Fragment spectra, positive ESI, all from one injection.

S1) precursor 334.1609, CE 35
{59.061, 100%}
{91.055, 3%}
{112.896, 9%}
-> Best ion formula, uncertain: C13H24N3O7+. This spectrum alone may not be enough to confirm it. Estimated probability 0.53. Observed at 2.7 min.
Assigned peaks: 59.061 C2H7N2+

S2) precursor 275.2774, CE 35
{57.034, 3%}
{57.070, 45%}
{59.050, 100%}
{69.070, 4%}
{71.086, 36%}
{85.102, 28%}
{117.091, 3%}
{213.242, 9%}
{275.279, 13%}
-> Composition C16H36NO2+; not identified further. What was isolated is the M+1 isotope of that ion. Estimated probability 0.94. The spectrum may be mixed. Observed at 3.1 min.

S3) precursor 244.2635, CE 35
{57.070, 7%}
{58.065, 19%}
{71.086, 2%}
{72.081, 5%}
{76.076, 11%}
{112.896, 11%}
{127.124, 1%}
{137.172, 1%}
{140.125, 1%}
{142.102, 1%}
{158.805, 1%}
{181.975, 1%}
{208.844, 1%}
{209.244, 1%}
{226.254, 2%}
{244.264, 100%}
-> Likely formula C15H33NO ([M+H]+, ion C15H34NO+). Estimated probability 0.88. Observed at 2.4 min.
Assigned peaks: 57.070 C4H9+; 58.065 C3H8N+; 71.086 C5H11+; 72.081 C4H10N+; 76.076 C3H10NO+; 226.254 C15H32N+; 244.264 C15H34NO+ (precursor)
Ranked candidates for C15H33NO [M+H]+: 2-[dodecyl(methyl)amino]ethanol, CCCCCCCCCCCCN(C)CCO 10%; laurixamine, CCCCCCCCCCCCOCCCN 9%; none of these 81%

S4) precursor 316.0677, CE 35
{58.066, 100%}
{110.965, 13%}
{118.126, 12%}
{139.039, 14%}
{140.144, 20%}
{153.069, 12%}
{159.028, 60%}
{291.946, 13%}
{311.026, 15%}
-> No confident formula. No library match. The spectrum may be mixed. Observed at 2.9 min.

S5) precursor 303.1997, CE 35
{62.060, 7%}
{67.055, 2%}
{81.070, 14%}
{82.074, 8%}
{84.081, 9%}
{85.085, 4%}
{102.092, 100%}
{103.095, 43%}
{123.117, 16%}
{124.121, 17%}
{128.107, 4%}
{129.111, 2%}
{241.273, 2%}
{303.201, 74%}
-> Tentatively CC1(C)CC(OC(=O)CCC(=O)O)CC(C)(C)N1CCO (C15H27NO5, [M+H]+). What was isolated is the M+1 isotope of that ion. Estimated probability 0.60. Observed at 3.0 min.

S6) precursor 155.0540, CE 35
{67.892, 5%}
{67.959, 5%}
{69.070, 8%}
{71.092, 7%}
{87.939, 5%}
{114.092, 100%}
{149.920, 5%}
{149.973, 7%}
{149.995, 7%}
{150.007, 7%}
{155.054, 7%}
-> Composition C3H8N4NaO2+; not identified further. Another ion of the same compound would help confirm this. Much of the strong signal is not assigned to this ion. Observed at 3.0 min.

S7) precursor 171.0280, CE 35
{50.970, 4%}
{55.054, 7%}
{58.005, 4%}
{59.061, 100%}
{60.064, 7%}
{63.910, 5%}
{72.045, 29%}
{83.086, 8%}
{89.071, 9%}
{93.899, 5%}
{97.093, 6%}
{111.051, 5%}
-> Likely formula C3H8N4O2 ([M+K]+, ion C3H8KN4O2+). Another ion of the same compound would help confirm this. Estimated probability 0.72. Observed at 3.0 min.
Assigned peaks: 59.061 C2H7N2+

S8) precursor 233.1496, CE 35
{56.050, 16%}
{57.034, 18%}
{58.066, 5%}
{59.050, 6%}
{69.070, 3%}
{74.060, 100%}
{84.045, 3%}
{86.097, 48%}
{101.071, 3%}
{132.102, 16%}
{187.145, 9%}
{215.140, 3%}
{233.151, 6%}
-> Likely formula C10H20N2O4 ([M+H]+, ion C10H21N2O4+). Class: Carboxylic acids and derivatives. Estimated probability 0.99. Observed at 3.0 min.
Assigned peaks: 56.050 C3H6N+; 57.034 C3H5O+; 58.066 C3H8N+; 59.050 C3H7O+; 74.060 C3H8NO+; 86.097 C5H12N+; 132.102 C6H14NO2+; 187.145 C9H19N2O2+; 233.151 C10H21N2O4+ (precursor)
Ranked candidates for C10H20N2O4 [M+H]+: Threonylleucine, CC(C)CC(NC(=O)C(N)C(C)O)C(=O)O 30%; Thr-Ile, CCC(C)C(NC(=O)C(N)C(C)O)C(=O)O 10%; none of these 60%

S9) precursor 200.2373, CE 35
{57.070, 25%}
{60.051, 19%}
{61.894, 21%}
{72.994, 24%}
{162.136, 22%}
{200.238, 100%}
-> Composition C13H30N+; not identified further. Observed at 3.2 min.

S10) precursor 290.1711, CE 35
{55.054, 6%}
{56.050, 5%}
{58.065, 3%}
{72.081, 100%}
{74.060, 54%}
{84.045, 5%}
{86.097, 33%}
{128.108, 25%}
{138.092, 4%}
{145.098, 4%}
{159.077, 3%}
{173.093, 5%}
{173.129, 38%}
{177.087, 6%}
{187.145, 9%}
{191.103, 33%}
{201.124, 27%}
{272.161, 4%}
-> [M+H]+ of C12H23N3O5; a weak lead is Val-Thr-Ala, CC(NC(=O)C(NC(=O)C(N)C(C)C)C(C)O)C(=O)O or something close to it. Estimated probability 0.51. Observed at 3.0 min.
Assigned peaks: 55.054 C4H7+; 56.050 C3H6N+; 72.081 C4H10N+; 74.060 C3H8NO+; 84.045 C4H6NO+; 86.097 C5H12N+; 128.108 C7H14NO+; 138.092 C8H12NO+; 145.098 C6H13N2O2+; 173.093 C7H13N2O3+; 173.129 C8H17N2O2+; 177.087 C6H13N2O4+; 187.145 C9H19N2O2+; 191.103 C7H15N2O4+; 201.124 C9H17N2O3+
Ranked candidates for C12H23N3O5 [M+H]+: Val-Thr-Ala, CC(NC(=O)C(NC(=O)C(N)C(C)C)C(C)O)C(=O)O 24%; none of these 76%

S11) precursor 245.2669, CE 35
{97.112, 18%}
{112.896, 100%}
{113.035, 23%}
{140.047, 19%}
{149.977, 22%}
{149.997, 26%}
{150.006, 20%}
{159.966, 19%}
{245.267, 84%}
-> Composition C15H34NO+; not identified further. What was isolated is the M+1 isotope of that ion. Observed at 2.4 min.

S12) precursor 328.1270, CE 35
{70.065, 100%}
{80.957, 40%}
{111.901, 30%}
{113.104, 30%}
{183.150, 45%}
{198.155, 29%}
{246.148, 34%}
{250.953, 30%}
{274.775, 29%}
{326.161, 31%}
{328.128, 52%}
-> Best ion formula, uncertain: C12H23KN3O5+. Another ion of the same compound would help confirm this. Observed at 3.1 min.

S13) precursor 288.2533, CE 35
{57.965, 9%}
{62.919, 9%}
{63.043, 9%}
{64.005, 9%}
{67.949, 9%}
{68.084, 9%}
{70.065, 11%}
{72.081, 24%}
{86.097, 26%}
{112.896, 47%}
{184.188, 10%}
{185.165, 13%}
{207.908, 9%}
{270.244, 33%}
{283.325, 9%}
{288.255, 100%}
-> Best ion formula, uncertain: C16H34NO3+. Observed at 2.3 min.

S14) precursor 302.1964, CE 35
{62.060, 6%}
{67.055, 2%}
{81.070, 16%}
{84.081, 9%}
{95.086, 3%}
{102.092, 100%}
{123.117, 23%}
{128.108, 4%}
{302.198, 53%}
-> Tentatively CC1(C)CC(OC(=O)CCC(=O)O)CC(C)(C)N1CCO (C15H27NO5, [M+H]+). Estimated probability 0.65. Observed at 3.0 min.
Assigned peaks: 62.060 C2H8NO+; 81.070 C6H9+; 84.081 C5H10N+; 102.092 C5H12NO+; 123.117 C9H15+; 128.108 C7H14NO+; 302.198 C15H28NO5+ (precursor)
Ranked candidates for C15H27NO5 [M+H]+: CC1(C)CC(OC(=O)CCC(=O)O)CC(C)(C)N1CCO 65%; CC1(C)CC(O)CC(C)(C)N1CCOC(=O)CCC(=O)O 5%; CCON1C(C)(C)CC(OC(=O)CCC(=O)O)CC1(C)C 4%; CC(O)N1C(C)(C)CC(OC(=O)CCC(=O)O)CC1(C)C 3%; none of these 23%

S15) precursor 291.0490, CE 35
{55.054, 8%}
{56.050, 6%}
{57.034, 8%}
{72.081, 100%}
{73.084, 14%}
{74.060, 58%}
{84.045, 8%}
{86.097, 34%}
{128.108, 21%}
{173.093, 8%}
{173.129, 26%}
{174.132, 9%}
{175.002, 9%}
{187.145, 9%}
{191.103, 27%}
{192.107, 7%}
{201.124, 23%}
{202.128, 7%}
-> Candidate ion formulas, none certain: C8H12N4O6P+ (47% of fragment height). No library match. The spectrum may be mixed. Observed at 3.0 min.

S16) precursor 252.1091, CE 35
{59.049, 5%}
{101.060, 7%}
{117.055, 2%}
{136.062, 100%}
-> Tentatively Deoxyadenosine, Nc1ncnc2c1ncn2C1CC(O)C(CO)O1 (C10H13N5O3, [M+H]+). Estimated probability 0.55. Observed at 2.3 min.
Assigned peaks: 59.049 C3H7O+; 101.060 C5H9O2+; 136.062 C5H6N5+
Ranked candidates for C10H13N5O3 [M+H]+: Deoxyadenosine, Nc1ncnc2c1ncn2C1CC(O)C(CO)O1 55%; 5'-deoxyadenosine, CC1OC(n2cnc3c(N)ncnc32)C(O)C1O 5%; none of these 40%

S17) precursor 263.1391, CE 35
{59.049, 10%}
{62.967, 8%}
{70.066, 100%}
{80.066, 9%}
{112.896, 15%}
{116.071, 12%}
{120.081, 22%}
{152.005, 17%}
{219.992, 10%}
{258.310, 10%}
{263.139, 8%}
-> [M+H]+ of C14H18N2O3; a weak lead is Prolylyphenylalanine, O=C(O)C(Cc1ccccc1)NC(=O)C1CCCN1 or something close to it. Class: Carboxylic acids and derivatives. Estimated probability 0.55. Observed at 3.1 min.
Assigned peaks: 59.049 C3H7O+; 70.066 C4H8N+; 116.071 C5H10NO2+; 120.081 C8H10N+; 263.139 C14H19N2O3+ (precursor)
Ranked candidates for C14H18N2O3 [M+H]+: Prolylyphenylalanine, O=C(O)C(Cc1ccccc1)NC(=O)C1CCCN1 55%; none of these 45%

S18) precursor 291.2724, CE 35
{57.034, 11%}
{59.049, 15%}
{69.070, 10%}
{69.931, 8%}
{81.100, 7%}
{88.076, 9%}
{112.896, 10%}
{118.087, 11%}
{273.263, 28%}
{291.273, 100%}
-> Likely formula C16H35NO3 ([M+H]+, ion C16H36NO3+). What was isolated is the M+1 isotope of that ion. Estimated probability 0.75. Observed at 2.5 min.

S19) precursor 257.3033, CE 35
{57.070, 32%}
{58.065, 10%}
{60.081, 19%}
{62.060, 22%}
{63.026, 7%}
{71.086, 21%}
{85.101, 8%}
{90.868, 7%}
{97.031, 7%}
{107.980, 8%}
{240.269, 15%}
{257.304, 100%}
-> Best ion formula, uncertain: C17H38N+. Class: Organonitrogen compounds. What was isolated is the M+1 isotope of that ion. Estimated probability 0.88. Observed at 3.1 min.

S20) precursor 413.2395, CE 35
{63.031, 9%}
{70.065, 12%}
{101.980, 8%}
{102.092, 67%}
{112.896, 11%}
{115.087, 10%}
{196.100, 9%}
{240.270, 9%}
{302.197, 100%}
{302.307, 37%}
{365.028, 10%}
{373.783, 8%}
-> No confident formula. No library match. Observed at 3.0 min.

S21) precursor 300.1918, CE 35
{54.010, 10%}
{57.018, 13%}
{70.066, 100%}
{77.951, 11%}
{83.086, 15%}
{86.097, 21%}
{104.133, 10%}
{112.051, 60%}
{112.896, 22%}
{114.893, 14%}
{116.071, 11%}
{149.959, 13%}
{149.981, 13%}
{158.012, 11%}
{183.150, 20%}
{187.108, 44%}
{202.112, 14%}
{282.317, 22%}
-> Likely formula C14H25N3O4 ([M+H]+, ion C14H26N3O4+). Estimated probability 0.72. Observed at 3.1 min.
Assigned peaks: 70.066 C4H8N+; 83.086 C6H11+; 86.097 C5H12N+; 112.051 C4H6N3O+; 116.071 C5H10NO2+; 183.150 C10H19N2O+; 187.108 C8H15N2O3+
Ranked candidates for C14H25N3O4 [M+H]+: Ala-Pro-Ile, CCC(C)C(NC(=O)C1CCCN1C(=O)C(C)N)C(=O)O 14%; Ile-Pro-Ala, CCC(C)C(N)C(=O)N1CCCC1C(=O)NC(C)C(=O)O 12%; Leu-Pro-Ala, CC(C)CC(N)C(=O)N1CCCC1C(=O)NC(C)C(=O)O 8%; Ala-Ile-Pro, CCC(C)C(NC(=O)C(C)N)C(=O)N1CCCC1C(=O)O 7%; Pro-Ile-Ala, CCC(C)C(NC(=O)C1CCCN1)C(=O)NC(C)C(=O)O 6%; none of these 53%

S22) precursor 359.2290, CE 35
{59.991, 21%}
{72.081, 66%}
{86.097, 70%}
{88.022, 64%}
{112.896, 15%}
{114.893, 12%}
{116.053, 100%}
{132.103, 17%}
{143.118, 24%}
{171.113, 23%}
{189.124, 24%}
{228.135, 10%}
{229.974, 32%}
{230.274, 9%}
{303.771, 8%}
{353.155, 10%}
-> Likely formula C16H30N4O5 ([M+H]+, ion C16H31N4O5+). Observed at 3.0 min.

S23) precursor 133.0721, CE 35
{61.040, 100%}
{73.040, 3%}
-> Likely formula C3H8N4O2 ([M+H]+, ion C3H9N4O2+). Estimated probability 0.77. Observed at 3.1 min.
Ranked candidates for C3H8N4O2 [M+H]+: methylenediurea, NC(=O)NCNC(N)=O 15%; none of these 85%

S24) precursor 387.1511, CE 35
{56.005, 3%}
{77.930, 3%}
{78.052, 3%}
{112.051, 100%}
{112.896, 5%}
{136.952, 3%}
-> Candidate ion formulas, none certain: C15H23N4O8+ (51% of fragment height). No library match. Observed at 2.9 min.

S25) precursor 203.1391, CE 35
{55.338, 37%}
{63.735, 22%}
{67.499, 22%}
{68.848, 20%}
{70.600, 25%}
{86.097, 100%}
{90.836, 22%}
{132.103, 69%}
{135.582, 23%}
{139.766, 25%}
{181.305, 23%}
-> [M+H]+ of C9H18N2O3; a weak lead is Ala-Leu, CC(C)CC(NC(=O)C(C)N)C(=O)O or something close to it. Much of the strong signal is not assigned to this ion. Observed at 3.1 min.

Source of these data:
Sample origin: Vibrio cholerae
Mass spectrometer: Thermo Fusion Orbitrap
Material: bacterial cells
Strain: N16961 background
Method: hilic pos
Run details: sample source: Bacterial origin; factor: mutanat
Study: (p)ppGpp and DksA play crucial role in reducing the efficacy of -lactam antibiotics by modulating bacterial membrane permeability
